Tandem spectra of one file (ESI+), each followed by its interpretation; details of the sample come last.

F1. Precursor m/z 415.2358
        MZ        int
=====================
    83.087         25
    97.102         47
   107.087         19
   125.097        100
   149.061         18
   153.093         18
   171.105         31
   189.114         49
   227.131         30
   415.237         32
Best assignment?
Peaks explained: 227.131 C12H19O4+, 189.114 C9H17O4+, 125.097 C8H13O+, 107.087 C8H11+, 97.102 C7H13+, 83.087 C6H11+. Tentative composition C21H35O8+. (p = 0.67). Retention 4.8 min.

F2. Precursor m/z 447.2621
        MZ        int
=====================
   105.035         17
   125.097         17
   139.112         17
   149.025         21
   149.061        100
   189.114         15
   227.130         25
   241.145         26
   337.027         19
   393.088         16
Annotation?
Fragment formulas: 241.145 C13H21O4+, 227.130 C12H19O4+, 149.061 C9H9O2+, 149.025 C8H5O3+. Tentative composition C22H39O9+. Retention 5.1 min.

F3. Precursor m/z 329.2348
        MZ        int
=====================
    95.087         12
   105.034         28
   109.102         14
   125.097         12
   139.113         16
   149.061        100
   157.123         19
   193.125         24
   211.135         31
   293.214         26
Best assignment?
Mass differences fit 2 H2O to 293.214. Assigned ions: 211.135 C12H19O3+, 149.061 C9H9O2+, 105.034 C7H5O+. A weak lead: FA 18:2;O3, C18H32O5, [M+H]+. (p = 0.58). Retention 5.0 min.

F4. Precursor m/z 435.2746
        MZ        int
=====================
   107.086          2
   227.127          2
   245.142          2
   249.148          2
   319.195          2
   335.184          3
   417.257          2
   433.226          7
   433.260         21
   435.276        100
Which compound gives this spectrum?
Tentative composition C23H40NaO6+. Another ion of the same compound would help confirm this. Retention 5.2 min.

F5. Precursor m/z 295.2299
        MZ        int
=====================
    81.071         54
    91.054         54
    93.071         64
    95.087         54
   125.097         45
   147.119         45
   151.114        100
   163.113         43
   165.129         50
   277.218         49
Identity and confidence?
The ion is C18H31O3+. This scan alone may not settle the call. (p = 0.97). Retention 4.7 min.

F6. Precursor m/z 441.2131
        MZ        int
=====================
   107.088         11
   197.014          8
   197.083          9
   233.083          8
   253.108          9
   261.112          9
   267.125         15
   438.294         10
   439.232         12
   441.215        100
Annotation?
Tentative composition C20H34NaO9+. Retention 4.6 min.

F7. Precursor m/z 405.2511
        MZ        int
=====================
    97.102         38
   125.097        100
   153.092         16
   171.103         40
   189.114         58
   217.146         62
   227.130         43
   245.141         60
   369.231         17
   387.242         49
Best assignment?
Mass differences fit H2O to 387.242, 2 H2O to 369.231. Tentative composition C20H37O8+. Retention 4.7 min.

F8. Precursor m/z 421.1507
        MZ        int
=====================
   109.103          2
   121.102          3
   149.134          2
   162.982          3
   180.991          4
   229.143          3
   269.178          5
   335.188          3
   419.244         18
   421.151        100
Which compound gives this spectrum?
Tentative composition C19H26NaO9+. This scan alone may not settle the call. Retention 4.5 min.

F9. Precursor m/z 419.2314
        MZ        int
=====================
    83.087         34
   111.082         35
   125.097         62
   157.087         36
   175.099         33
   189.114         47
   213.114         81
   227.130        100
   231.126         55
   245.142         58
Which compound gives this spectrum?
Assigned ions: 227.130 C12H19O4+, 213.114 C11H17O4+, 125.097 C8H13O+. Tentative composition C20H35O9+. Retention 4.6 min.

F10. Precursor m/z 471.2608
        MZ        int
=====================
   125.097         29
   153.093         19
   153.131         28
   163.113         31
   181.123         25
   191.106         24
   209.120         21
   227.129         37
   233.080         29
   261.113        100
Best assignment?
No annotation. Retention 5.0 min.

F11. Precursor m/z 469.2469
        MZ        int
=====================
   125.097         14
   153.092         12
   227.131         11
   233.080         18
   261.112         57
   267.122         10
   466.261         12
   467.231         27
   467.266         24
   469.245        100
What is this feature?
No annotation. Retention 5.1 min.

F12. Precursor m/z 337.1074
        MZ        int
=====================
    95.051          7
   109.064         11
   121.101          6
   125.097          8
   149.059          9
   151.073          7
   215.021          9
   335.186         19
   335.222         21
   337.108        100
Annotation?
Tentative composition C18H18NaO5+. This scan alone may not settle the call. (p = 0.72). Retention 4.9 min.

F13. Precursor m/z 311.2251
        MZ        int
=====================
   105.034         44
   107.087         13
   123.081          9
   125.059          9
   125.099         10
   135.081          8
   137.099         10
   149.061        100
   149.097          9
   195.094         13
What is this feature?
Fragments: 149.061 C9H9O2+, 137.099 C9H13O+, 125.099 C8H13O+, 123.081 C8H11O+, 107.087 C8H11+, 105.034 C7H5O+. Tentative composition C18H31O4+. (p = 0.72). Retention 4.4 min.

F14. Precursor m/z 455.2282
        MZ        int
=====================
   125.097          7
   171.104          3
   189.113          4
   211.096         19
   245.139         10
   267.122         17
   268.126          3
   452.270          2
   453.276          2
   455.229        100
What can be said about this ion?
Tentative composition C21H36NaO9+. Retention 4.8 min.

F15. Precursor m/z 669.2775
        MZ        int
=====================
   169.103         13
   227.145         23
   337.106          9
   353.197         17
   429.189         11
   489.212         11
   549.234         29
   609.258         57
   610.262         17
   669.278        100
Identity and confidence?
Mass differences fit C2H4O2 to 609.258, C6H12O6 to 489.212. Assigned ions: 429.189 C22H30NaO7+, 227.145 C16H19O+, 169.103 C13H13+. Tentative composition C30H46NaO15+. (p = 0.69). Retention 5.3 min.

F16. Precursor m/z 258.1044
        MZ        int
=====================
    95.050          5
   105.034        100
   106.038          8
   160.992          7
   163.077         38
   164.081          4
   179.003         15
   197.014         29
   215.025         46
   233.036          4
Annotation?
Probably not a sample metabolite as such: calcium adduct ion, CaC10H20NO4+. (p = 0.52). Retention 4.5 min.

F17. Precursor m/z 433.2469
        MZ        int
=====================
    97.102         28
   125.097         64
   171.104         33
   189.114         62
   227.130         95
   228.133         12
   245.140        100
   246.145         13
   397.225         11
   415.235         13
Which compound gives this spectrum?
Probably not a sample metabolite as such: magnesium adduct ion, MgC18H39N3O5S+. (p = 0.54). Retention 4.8 min.

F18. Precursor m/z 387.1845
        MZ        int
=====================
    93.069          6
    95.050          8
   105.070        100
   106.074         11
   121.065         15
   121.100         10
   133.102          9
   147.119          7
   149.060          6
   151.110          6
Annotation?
Ion C22H27O6+, likely [M+H]+ of C22H26O6; structure open. This scan alone may not settle the call. (p = 0.81). Retention 5.2 min.
Candidates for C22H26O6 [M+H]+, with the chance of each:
Cc1ccc(C2OC3COC(c4ccc(C)cc4)OC3C(C(O)CO)O2)cc1, p=0.41
Cc1ccc(C2OCC(C3OC(c4ccc(C)cc4)OC3C(O)CO)O2)cc1, p=0.04
Cc1ccc(C2OCC(C(O)C(O)C3COC(c4ccc(C)cc4)O3)O2)cc1, p=0.03
none of these, p=0.52

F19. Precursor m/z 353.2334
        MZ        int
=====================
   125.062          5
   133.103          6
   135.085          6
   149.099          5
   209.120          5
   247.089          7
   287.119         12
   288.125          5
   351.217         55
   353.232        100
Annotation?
Fragments: 209.120 C12H17O3+, 149.099 C10H13O+, 133.103 C10H13+, 125.062 C7H9O2+. Tentative composition C20H33O5+. Retention 4.7 min.

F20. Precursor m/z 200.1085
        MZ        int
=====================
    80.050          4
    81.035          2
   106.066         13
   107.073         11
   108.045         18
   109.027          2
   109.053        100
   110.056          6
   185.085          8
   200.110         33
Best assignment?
Main product ions: 108.045 C6H6NO+, 106.066 C7H8N+, 80.050 C5H6N+. [M+H]+ of C13H13NO; a weak lead is 3-(4-methylanilino)phenol, Cc1ccc(Nc2cccc(O)c2)cc1 or something close to it. Likely class: Benzene and substituted derivatives. (p = 0.51). Retention 5.1 min.

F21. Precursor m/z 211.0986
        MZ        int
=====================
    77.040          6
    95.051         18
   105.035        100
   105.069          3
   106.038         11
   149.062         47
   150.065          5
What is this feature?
Fragments: 149.062 C9H9O2+, 105.035 C7H5O+, 95.051 C6H7O+, 77.040 C6H5+. Likely 2-(2-Hydroxyethoxy)ethyl benzoate, O=C(OCCOCCO)c1ccccc1 (C11H14O4, [M+H]+). Likely class: Benzene and substituted derivatives. (p = 0.75). Retention 5.2 min.
Candidates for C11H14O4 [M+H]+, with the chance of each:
2-(2-Hydroxyethoxy)ethyl benzoate, O=C(OCCOCCO)c1ccccc1, p=0.75
none of these, p=0.25

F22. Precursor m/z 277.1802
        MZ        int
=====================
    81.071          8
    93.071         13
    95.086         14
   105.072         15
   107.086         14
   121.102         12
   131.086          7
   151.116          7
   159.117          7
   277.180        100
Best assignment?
Tentatively shogaol, CCCCCC=CC(=O)CCc1ccc(O)c(OC)c1 (C17H24O3, [M+H]+). This scan alone may not settle the call. (p = 0.67). Retention 5.3 min.
Candidates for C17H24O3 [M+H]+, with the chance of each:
shogaol, CCCCCC=CC(=O)CCc1ccc(O)c(OC)c1, p=0.67
none of these, p=0.33

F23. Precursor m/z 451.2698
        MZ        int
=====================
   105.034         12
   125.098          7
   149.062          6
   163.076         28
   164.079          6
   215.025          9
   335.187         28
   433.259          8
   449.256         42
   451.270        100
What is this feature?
Mass differences fit H2O to 433.259. Formula candidates: C26H35N4O3+, score 0.18. Retention 4.5 min.

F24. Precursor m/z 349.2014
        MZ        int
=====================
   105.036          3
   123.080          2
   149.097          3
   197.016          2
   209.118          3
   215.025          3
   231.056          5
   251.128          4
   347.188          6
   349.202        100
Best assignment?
Fragments: 251.128 C14H19O4+, 209.118 C12H17O3+, 149.097 C10H13O+, 105.036 C7H5O+. The ion is C20H29O5+. Retention 4.6 min.

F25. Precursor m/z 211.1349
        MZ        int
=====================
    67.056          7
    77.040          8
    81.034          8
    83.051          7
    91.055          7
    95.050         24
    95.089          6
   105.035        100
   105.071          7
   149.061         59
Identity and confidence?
Ion C12H19O3+, likely [M+H]+ of C12H18O3; structure open. (p = 0.84). Retention 5.0 min.

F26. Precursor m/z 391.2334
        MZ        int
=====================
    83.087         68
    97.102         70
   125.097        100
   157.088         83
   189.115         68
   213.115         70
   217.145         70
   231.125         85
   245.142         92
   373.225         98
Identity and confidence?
Mass differences fit H2O to 373.225. Main product ions: 373.225 C19H33O7+, 245.142 C12H21O5+, 125.097 C8H13O+. Tentative composition C19H35O8+. Retention 4.4 min.

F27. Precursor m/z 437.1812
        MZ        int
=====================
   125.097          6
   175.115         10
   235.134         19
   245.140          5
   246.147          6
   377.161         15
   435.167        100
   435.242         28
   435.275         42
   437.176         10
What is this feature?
Mass differences fit C2H4O2 to 377.161. Ion C20H30NaO9+, likely [M+Na]+ of C20H30O9; structure open. Some main peaks are unassigned, so the spectrum may be mixed. Retention 4.8 min.

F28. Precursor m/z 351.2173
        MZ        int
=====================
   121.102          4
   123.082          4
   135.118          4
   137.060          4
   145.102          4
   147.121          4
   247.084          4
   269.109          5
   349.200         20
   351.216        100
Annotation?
Main product ions: 145.102 C11H13+, 137.060 C8H9O2+, 135.118 C10H15+, 123.082 C8H11O+, 121.102 C9H13+. The ion is C20H31O5+. Retention 4.9 min.

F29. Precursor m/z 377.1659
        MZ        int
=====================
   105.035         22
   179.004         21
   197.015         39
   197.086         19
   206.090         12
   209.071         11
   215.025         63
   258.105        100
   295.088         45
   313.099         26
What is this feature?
Formula candidates: C18H25N4O3S+, score 0.12. Retention 4.6 min.

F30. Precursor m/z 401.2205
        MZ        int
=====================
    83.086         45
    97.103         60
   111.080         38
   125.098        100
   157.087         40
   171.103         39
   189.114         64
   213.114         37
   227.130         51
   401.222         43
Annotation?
Peaks explained: 227.130 C12H19O4+, 189.114 C9H17O4+, 125.098 C8H13O+, 97.103 C7H13+. Tentative composition C20H33O8+. (p = 0.78). Retention 4.6 min.

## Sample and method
Species: Homo sapiens
MS platform: maXis
Preparation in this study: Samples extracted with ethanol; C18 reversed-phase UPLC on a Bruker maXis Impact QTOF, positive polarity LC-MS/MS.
Method: C18 RP-UPLC maXis Impact positive mode
Material: oral cavity swab
Clinical group: healthy late preterm infant
MassIVE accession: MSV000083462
